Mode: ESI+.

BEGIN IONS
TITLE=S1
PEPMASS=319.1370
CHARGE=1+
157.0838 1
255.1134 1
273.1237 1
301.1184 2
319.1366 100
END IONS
Ion formula C12H24NaO8+; adduct and structure open. This scan alone may not settle the call. It comes off at 293 s. CE 30.

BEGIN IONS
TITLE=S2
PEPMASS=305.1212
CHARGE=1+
143.0680 2 C5H12NaO3+
215.8420 1
305.1210 100 C11H22NaO8+ (precursor)
END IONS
Tentative composition C11H22NaO8+. This scan alone may not settle the call. It comes off at 291 s. CE 30.

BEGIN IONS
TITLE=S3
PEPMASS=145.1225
55.0546 83 C4H7+ (loss of C4H10O2)
61.0287 2
62.9294 12
69.0337 4
83.0857 66 C6H11+ (loss of C2H6O2)
85.0286 19
97.0288 3
103.9560 4
121.9664 100
END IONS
Tentative composition C8H17O2+. The spectrum may be mixed. It comes off at 294 s. CE 30.

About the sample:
Species: Arabidopsis thaliana
Instrument: Thermo Q Exactive HF hybrid Orbitrap
This injection: method: HILIC amide, positive mode; material: plant tissue
Data set: Arabidopsis Nit1 knockout metabolomics
